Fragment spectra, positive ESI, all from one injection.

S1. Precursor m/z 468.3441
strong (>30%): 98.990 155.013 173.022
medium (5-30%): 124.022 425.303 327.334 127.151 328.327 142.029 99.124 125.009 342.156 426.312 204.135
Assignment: Composition C23H51NO6P+; not identified further. Eluted at 6.6 min.

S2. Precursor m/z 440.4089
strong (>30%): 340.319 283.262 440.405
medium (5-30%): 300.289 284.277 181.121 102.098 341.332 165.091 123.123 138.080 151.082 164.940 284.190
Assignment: Best ion formula, uncertain: C27H54NO3+. A better scan would help confirm this. Eluted at 6.8 min.

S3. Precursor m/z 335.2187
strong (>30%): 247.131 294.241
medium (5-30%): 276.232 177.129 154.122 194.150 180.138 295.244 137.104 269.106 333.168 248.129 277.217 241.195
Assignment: Tentatively the lipid FA 18:2;O2 (C18H32O4, [M+Na]+). (p = 0.51). Eluted at 6.1 min.
Peak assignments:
  177.129 C12H17O+
  247.131 C13H20NaO3+ (loss of C5H12O)

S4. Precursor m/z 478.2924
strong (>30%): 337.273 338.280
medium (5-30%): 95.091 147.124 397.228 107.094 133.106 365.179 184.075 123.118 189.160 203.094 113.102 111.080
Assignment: Composition C23H45NO7P+; not identified further. A better scan would help confirm this. Eluted at 5.7 min.

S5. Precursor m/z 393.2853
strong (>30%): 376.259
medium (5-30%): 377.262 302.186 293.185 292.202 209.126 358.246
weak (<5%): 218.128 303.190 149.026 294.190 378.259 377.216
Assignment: Best ion formula, uncertain: C21H37N4O3+. This ion alone may not settle the call. (p = 0.88). Eluted at 5.2 min.
Peak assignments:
  292.202 C16H26N3O2+
  376.259 C21H34N3O3+ (loss of NH3)

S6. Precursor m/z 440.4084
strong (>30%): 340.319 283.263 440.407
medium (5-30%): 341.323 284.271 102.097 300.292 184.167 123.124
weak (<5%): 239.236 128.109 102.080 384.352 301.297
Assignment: Composition C27H54NO3+; not identified further. A better scan would help confirm this. Eluted at 6.7 min.

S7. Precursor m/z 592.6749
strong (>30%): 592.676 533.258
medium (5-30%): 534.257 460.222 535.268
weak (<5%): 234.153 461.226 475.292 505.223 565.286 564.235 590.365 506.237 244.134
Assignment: Composition C41H86N+; not identified further. A better scan would help confirm this. Eluted at 7.6 min.

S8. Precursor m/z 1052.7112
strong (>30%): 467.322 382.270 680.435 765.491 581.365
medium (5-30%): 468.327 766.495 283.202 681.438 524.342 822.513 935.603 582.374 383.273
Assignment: Tentatively CCCCCCCC(=O)NC(C)(CC)C(=O)NCC(=O)NC(C(=O)NC(C)(C)C(=O)NCC(=O)NCC(=O)NC(C(=O)NC(C)(C)C(=O)NCC(=O)NC(C(=O)NC(CO)CC(C)C)C(C)CC)C(C)C)C(C)C or a related isomer (C51H93N11O12, [M+H]+). Class: Polypeptides. (p = 0.52). Eluted at 6.4 min.
Possible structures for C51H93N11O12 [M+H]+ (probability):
  CCCCCCCC(=O)NC(C)(CC)C(=O)NCC(=O)NC(C(=O)NC(C)(C)C(=O)NCC(=O)NCC(=O)NC(C(=O)NC(C)(C)C(=O)NCC(=O)NC(C(=O)NC(CO)CC(C)C)C(C)CC)C(C)C)C(C)C (31%)
  Hypocrin NPDG G, CCCCCCCC(=O)NC(C)(C)C(=O)NCC(=O)NC(CC(C)C)C(=O)NC(C)(C)C(=O)NCC(=O)NCC(=O)NC(C(=O)NC(C)(C)C(=O)NCC(=O)NC(C(=O)NC(CO)CC(C)C)C(C)CC)C(C)C (4%)
  something else (65%)
Peak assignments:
  935.603 C45H79N10O11+

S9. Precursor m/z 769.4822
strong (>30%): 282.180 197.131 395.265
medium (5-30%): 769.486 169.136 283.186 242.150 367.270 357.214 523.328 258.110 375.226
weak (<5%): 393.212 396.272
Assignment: Best ion formula, uncertain: C36H65N8O10+. (p = 0.60). Eluted at 6.7 min.
Peak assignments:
  242.150 C11H20N3O3+
  769.486 precursor

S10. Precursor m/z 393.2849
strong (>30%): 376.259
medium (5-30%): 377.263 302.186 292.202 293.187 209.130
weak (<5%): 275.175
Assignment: Tentatively CC(C)(C)C(=O)Nc1cc(NC(=O)C(C)(C)C)cc(NC(=O)C(C)(C)C)c1 (C21H33N3O3, [M+NH4]+). Class: Benzene and substituted derivatives. (p = 0.67). Eluted at 5.2 min.
Possible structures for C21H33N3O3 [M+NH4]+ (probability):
  CC(C)(C)C(=O)Nc1cc(NC(=O)C(C)(C)C)cc(NC(=O)C(C)(C)C)c1 (67%)
  N-[3,5-bis(2-methylbutanoylamino)phenyl]-2-methylbutanamide, CCC(C)C(=O)Nc1cc(NC(=O)C(C)CC)cc(NC(=O)C(C)CC)c1 (5%)
  something else (28%)
Peak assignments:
  209.130 C11H17N2O2+
  292.202 C16H26N3O2+
  293.187 C16H25N2O3+
  376.259 C21H34N3O3+ (loss of NH3)

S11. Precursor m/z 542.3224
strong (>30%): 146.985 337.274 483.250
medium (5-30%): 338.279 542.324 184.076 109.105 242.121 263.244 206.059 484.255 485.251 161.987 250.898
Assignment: Likely formula C26H50NO7P ([M+Na]+, ion C26H50NNaO7P+). Class: Glycerophospholipids. (p = 0.94). Eluted at 5.7 min.
Peak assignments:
  146.985 C4H4O4P+
  184.076 C12H10NO+
  483.250 C23H41NaO7P+ (loss of C3H9N)
  542.324 precursor

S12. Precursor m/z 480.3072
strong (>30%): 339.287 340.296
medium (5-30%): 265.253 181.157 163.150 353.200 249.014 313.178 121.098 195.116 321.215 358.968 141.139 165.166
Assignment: Composition C23H47NO7P+; not identified further. Eluted at 6.1 min.

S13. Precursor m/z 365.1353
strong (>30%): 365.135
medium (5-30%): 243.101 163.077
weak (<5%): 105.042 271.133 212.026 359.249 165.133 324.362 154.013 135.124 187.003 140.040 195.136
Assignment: Best ion formula, uncertain: C20H22NaO5+. (p = 0.74). Eluted at 6.3 min.
Peak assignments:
  163.077 C10H11O2+
  243.101 C13H16NaO3+
  365.135 precursor

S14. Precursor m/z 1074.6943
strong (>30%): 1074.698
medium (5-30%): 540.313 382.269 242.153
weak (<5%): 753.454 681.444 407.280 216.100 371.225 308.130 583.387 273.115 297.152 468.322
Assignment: Best ion formula, uncertain: C51H93N11NaO12+. This ion alone may not settle the call. (p = 0.83). Eluted at 6.4 min.

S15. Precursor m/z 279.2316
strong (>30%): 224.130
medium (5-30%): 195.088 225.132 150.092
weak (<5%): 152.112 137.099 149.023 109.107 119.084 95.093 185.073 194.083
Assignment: Best ion formula, uncertain: C18H31O2+. Much of the strong signal is not assigned to this ion. Eluted at 6.0 min.

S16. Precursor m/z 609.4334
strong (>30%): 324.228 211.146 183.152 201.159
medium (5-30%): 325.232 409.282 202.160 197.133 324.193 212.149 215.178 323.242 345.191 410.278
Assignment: Likely formula C31H56N6O6 ([M+H]+, ion C31H57N6O6+). (p = 0.79). Eluted at 5.9 min.
Possible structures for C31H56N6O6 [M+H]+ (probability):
  CCC(C)C(NC(=O)C1CCCN1)C(=O)NC(CC(C)C)C(=O)NC(C)(C)C(=O)N1CCCC1C(=O)NC(CO)C(C)C (12%)
  something else (88%)
Peak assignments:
  197.133 C15H17+
  211.146 C11H19N2O2+
  215.178 C11H23N2O2+
  323.242 C12H31N6O4+
  324.193 C16H26N3O4+
  345.191 C13H25N6O5+
  409.282 C21H37N4O4+
  410.278 C20H36N5O4+

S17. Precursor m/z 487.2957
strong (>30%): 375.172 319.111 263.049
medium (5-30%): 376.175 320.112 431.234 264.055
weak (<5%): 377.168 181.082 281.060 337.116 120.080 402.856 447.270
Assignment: Tentatively CC(C)(C)c1cc2c(c(C(C)(C)C)c1)OP(=O)(O)Oc1c(cc(C(C)(C)C)cc1C(C)(C)C)C2 (C29H43O4P, [M+H]+). Class: Organic phosphoric acids and derivatives. (p = 0.53). Eluted at 6.8 min.
Possible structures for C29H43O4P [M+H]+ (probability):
  CC(C)(C)c1cc2c(c(C(C)(C)C)c1)OP(=O)(O)Oc1c(cc(C(C)(C)C)cc1C(C)(C)C)C2 (53%)
  CC(C)(C)c1ccc2c(C(C)(C)C)c1Cc1c(C(C)(C)C)ccc(c1C(C)(C)C)OP(=O)(O)O2 (4%)
  COP1(=O)Oc2c(cc(C(C)(C)C)cc2C(C)(C)C)-c2cc(C(C)(C)C)cc(C(C)(C)C)c2O1 (4%)
  CC(C)(C)c1cc2c(c(C(C)(C)C)c1)Cc1c(cc(C(C)(C)C)cc1C(C)(C)C)OP(=O)(O)O2 (4%)
  something else (35%)
Peak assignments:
  319.111 C17H20O4P+
  375.172 C21H28O4P+

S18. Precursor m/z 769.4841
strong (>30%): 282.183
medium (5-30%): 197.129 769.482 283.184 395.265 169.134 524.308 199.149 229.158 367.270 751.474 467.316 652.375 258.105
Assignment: Best ion formula, uncertain: C36H65N8O10+. (p = 0.60). Eluted at 6.6 min.
Peak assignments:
  169.134 C9H17N2O+
  197.129 C10H17N2O2+
  199.149 C15H19+
  282.183 C14H24N3O3+
  751.474 C36H63N8O9+ (loss of H2O)
  769.482 precursor

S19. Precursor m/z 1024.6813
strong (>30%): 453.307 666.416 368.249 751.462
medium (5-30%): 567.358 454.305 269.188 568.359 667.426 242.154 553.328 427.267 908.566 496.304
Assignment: Likely Hypocrin NPDG D, CCCCCCCC(=O)NC(C)(C)C(=O)NCC(=O)NC(C(=O)NC(C)(C)C(=O)NCC(=O)NCC(=O)NC(C(=O)NC(C)(C)C(=O)NCC(=O)NC(C(=O)NC(CO)CC(C)C)C(C)C)C(C)C)C(C)C or a close isomer (C49H89N11O12, [M+H]+). (p = 0.72). Eluted at 6.1 min.
Possible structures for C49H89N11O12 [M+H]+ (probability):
  Hypocrin NPDG D, CCCCCCCC(=O)NC(C)(C)C(=O)NCC(=O)NC(C(=O)NC(C)(C)C(=O)NCC(=O)NCC(=O)NC(C(=O)NC(C)(C)C(=O)NCC(=O)NC(C(=O)NC(CO)CC(C)C)C(C)C)C(C)C)C(C)C (72%)
  something else (28%)
Peak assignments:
  242.154 C16H20NO+
  269.188 C14H25N2O3+
  908.566 C42H74N11O11+

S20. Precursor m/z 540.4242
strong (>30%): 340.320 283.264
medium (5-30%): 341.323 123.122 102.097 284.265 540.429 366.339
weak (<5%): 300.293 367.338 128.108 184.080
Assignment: Best ion formula, uncertain: C31H58NO6+. A better scan would help confirm this. Eluted at 6.8 min.

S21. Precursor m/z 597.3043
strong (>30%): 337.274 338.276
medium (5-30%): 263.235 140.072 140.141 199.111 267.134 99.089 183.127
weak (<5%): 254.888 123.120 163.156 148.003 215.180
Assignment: Tentatively the lipid LPI 18:2 (C27H49O12P, [M+H]+). (p = 0.64). Eluted at 5.5 min.
Peak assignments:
  199.111 C7H20O4P+
  215.180 C16H23+
  337.274 C21H37O3+

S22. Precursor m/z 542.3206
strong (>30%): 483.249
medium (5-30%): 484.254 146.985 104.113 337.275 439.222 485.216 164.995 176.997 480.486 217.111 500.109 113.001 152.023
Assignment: Tentatively the lipid LPC 18:2 (C26H50NO7P, [M+Na]+). (p = 0.60). Eluted at 5.8 min.
Peak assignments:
  146.985 C4H4O4P+
  439.222 C21H37NaO6P+
  483.249 C23H41NaO7P+ (loss of C3H9N)

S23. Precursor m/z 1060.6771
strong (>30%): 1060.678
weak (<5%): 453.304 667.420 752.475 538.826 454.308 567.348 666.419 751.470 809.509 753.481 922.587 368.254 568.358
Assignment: Likely formula C50H91N11O12 ([M+Na]+, ion C50H91N11NaO12+). Class: Polypeptides. This ion alone may not settle the call. (p = 0.81). Eluted at 6.3 min.

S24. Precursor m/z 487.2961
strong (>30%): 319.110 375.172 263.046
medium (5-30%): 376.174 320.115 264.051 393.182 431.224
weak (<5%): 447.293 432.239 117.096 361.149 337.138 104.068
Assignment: Likely formula C29H43O4P ([M+H]+, ion C29H44O4P+). Class: Organic phosphoric acids and derivatives. A better scan would help confirm this. (p = 0.88). Eluted at 6.8 min.
Possible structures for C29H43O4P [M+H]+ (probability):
  CC(C)(C)c1cc2c(c(C(C)(C)C)c1)OP(=O)(O)Oc1c(cc(C(C)(C)C)cc1C(C)(C)C)C2 (43%)
  CC(C)(C)c1ccc2c(C(C)(C)C)c1Cc1c(C(C)(C)C)ccc(c1C(C)(C)C)OP(=O)(O)O2 (3%)
  COP1(=O)Oc2c(cc(C(C)(C)C)cc2C(C)(C)C)-c2cc(C(C)(C)C)cc(C(C)(C)C)c2O1 (3%)
  CC(C)(C)c1cc2c(c(C(C)(C)C)c1)Cc1c(cc(C(C)(C)C)cc1C(C)(C)C)OP(=O)(O)O2 (3%)
  something else (48%)
Peak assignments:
  319.110 C17H20O4P+
  375.172 C21H28O4P+

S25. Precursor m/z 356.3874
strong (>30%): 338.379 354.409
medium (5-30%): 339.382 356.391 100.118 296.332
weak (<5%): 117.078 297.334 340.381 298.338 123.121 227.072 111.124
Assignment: Likely formula C23H49NO ([M+H]+, ion C23H50NO+). A better scan would help confirm this. (p = 0.92). Eluted at 7.2 min.
Peak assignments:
  296.332 C20H42N+ (loss of C3H8O)
  338.379 C23H48N+ (loss of H2O)
  356.391 precursor

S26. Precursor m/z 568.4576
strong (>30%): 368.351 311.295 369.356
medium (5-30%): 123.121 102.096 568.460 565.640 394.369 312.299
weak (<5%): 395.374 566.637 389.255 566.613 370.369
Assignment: Best ion formula, uncertain: C33H62NO6+. A better scan would help confirm this. Eluted at 7.5 min.

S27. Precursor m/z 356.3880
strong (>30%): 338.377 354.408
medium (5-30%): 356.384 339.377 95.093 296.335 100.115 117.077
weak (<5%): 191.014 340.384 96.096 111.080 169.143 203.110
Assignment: Composition C23H50NO+; not identified further. A better scan would help confirm this. Eluted at 7.2 min.

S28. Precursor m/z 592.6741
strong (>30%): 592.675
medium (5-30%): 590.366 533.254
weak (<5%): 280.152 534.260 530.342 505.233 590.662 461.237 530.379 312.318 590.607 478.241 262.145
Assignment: Composition C41H86N+; not identified further. A better scan would help confirm this. Eluted at 7.6 min.

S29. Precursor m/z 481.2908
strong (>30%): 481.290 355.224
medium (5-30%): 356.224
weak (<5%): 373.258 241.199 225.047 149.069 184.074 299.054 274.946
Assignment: Tentative formulas, best first: C25H41N2O7+ 0.10. Eluted at 7.3 min.

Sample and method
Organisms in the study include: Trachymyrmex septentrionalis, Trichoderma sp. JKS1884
Instrument: maXis
Material: ants
Time: day 4
Treatment: PBS control
Extract: dichloromethane:methanol 2:1
Study: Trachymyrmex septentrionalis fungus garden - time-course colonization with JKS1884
